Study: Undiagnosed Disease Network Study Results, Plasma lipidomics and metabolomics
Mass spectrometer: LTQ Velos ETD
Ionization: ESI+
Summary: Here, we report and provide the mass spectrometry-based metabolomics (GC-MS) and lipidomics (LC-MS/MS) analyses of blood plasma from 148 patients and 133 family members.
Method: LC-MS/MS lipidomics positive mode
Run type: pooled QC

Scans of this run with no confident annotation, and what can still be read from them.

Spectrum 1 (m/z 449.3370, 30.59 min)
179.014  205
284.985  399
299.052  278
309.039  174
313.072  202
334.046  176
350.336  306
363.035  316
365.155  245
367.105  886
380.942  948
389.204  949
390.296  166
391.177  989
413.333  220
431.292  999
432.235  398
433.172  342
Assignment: Tentative composition C26H45N2O4+. This scan alone may not settle the call. Much of the strong signal is not assigned to this ion.

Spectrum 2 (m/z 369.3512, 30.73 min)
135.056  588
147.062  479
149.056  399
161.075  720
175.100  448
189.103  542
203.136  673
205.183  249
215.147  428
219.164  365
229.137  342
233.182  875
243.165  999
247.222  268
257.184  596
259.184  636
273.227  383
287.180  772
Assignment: Composition C27H45+; not identified further. This scan alone may not settle the call. Much of the strong signal is not assigned to this ion.

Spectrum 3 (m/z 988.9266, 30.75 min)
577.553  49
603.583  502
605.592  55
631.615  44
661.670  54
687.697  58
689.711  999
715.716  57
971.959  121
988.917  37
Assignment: Composition C63H122NO6+; not identified further. This scan alone may not settle the call.

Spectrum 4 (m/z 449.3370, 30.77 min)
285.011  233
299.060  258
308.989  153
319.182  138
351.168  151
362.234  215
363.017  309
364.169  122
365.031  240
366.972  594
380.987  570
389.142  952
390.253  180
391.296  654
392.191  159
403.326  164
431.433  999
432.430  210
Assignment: Tentative composition C26H45N2O4+. This scan alone may not settle the call. Much of the strong signal is not assigned to this ion.

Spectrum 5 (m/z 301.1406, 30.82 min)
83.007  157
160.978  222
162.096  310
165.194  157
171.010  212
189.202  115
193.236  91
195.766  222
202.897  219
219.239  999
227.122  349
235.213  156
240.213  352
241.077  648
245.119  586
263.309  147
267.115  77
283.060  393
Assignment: Tentative composition C16H22NaO4+. This scan alone may not settle the call.

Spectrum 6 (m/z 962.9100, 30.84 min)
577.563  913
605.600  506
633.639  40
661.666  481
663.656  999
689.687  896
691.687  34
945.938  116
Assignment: Composition C61H120NO6+; not identified further. This scan alone may not settle the call.

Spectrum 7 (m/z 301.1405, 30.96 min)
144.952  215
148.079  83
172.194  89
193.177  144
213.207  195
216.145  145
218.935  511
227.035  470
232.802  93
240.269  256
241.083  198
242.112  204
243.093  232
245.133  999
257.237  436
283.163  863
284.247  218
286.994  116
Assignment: Tentative composition C16H22NaO4+. This scan alone may not settle the call.

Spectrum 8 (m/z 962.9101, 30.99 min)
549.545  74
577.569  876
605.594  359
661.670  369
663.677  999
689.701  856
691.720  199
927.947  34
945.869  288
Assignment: Tentative composition C61H120NO6+.
